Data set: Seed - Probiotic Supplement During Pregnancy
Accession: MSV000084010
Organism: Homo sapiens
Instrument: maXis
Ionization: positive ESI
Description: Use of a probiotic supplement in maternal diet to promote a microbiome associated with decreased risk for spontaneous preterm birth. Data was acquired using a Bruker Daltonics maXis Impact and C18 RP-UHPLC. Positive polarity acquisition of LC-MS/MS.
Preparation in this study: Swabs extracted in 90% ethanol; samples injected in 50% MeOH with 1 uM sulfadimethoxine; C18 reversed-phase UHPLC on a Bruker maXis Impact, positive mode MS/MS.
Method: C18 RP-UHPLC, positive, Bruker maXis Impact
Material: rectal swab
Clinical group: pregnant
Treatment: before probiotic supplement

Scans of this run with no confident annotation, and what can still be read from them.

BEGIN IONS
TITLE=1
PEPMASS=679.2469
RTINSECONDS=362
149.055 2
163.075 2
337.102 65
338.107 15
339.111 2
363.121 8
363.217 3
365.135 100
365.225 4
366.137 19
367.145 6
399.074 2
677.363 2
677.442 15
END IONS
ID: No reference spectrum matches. Formula candidates: C29H43O18+ 0.49.

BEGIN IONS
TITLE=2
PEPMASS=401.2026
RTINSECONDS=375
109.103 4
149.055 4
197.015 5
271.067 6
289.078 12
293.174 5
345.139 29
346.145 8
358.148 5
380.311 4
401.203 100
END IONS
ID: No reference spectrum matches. No formula scored well. Mass differences fit C4H8 to 345.139. Small ions: 109.103 C8H13+.

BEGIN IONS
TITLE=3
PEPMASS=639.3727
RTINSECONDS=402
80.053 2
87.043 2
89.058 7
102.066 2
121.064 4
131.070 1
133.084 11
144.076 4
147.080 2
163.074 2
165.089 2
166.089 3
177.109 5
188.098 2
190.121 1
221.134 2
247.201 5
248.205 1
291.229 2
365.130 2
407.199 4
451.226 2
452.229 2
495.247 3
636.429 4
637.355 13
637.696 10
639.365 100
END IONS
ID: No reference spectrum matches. No formula scored well. Small ions: 89.058 C4H9O2+, 87.043 C4H7O2+. Commonly read as 89.058 (polyethylene glycol unit), though other structures fit.

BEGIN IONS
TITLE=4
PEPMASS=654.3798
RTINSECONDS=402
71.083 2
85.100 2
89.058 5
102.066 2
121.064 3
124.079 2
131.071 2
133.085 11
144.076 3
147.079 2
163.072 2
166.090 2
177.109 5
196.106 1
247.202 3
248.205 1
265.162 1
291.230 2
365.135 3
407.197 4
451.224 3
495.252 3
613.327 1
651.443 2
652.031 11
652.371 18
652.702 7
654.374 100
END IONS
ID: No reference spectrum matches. No formula scored well. Small ions: 89.058 C4H9O2+, 85.100 C6H13+. Commonly read as 89.058 (polyethylene glycol unit), though other structures fit.

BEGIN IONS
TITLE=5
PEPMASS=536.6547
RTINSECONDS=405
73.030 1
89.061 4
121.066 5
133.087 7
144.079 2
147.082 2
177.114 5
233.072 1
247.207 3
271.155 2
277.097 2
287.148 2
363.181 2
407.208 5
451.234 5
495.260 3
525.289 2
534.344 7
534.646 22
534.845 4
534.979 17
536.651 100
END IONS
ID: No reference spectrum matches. No formula scored well. Small ions: 89.061 C4H9O2+, 73.030 C3H5O2+. Commonly read as 89.061 (polyethylene glycol unit), though other structures fit.

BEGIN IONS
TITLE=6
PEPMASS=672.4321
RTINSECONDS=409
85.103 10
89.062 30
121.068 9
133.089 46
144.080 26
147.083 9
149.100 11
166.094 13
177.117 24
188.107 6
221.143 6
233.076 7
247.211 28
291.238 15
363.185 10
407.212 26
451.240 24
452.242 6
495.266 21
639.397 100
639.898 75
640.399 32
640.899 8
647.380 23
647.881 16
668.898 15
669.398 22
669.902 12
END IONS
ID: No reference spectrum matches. No formula scored well. Small ions: 89.062 C4H9O2+, 85.103 C6H13+. Commonly read as 89.062 (polyethylene glycol unit), though other structures fit.

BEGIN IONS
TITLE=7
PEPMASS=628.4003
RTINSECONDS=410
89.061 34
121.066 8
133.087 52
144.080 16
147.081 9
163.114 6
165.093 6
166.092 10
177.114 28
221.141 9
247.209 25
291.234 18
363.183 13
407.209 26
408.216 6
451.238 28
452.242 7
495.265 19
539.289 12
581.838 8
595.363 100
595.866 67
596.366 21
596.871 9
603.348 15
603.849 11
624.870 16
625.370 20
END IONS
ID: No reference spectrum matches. No formula scored well. Small ions: 89.061 C4H9O2+. Commonly read as 89.061 (polyethylene glycol unit), though other structures fit.

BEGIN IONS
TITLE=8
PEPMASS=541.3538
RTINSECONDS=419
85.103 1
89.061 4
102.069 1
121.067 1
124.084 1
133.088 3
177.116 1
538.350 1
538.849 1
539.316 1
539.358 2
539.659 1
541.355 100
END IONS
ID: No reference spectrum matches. No formula scored well. Small ions: 89.061 C4H9O2+, 85.103 C6H13+. Commonly read as 89.061 (polyethylene glycol unit), though other structures fit.

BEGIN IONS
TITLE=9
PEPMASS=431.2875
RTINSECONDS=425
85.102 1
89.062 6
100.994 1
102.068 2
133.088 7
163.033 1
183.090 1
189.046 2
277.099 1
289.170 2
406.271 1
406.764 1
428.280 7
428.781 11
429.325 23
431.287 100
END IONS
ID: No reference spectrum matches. No formula scored well. Small ions: 89.062 C4H9O2+, 85.102 C6H13+. Commonly read as 89.062 (polyethylene glycol unit), though other structures fit.

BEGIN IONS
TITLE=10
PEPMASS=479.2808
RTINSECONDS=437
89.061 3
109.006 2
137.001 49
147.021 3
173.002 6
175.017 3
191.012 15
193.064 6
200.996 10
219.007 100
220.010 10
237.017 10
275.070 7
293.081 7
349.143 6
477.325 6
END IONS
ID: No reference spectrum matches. Formula candidates: C23H44O8P+ 0.18.

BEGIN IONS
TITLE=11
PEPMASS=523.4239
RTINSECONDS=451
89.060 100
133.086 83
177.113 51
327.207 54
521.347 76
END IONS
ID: Ion C28H59O8+, likely [M+H]+ of C28H58O8; structure open. Likely class: Organooxygen compounds. A better scan would help confirm this. Estimated probability 0.81.
Possible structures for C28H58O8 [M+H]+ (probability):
CCCCCCCCCCCCCCOCCOCCOCCOCCOCCOCCOCCO, p=0.36
something else, p=0.64

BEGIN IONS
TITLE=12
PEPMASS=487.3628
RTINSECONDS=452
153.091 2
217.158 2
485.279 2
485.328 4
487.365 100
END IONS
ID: Ion formula probably C25H52NaO7+. Another ion of the same compound would help confirm this.

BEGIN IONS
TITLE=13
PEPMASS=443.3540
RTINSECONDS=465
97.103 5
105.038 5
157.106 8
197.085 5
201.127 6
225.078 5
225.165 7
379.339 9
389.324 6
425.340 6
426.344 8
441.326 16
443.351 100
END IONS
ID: Composition C29H47O3+; not identified further. A better scan would help confirm this.

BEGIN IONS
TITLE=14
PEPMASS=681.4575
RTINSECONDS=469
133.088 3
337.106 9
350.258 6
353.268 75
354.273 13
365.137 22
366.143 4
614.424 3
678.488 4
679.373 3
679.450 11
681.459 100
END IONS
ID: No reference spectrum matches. Formula candidates: C38H65O10+ 0.20.

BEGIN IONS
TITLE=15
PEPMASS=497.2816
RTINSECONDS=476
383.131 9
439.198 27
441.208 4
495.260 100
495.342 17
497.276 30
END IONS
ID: Composition C28H43NaO4P+; not identified further. Another ion of the same compound would help confirm this.

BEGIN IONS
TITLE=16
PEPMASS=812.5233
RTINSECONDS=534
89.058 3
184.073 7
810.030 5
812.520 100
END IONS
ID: Ion formula probably C47H75NO8P+.
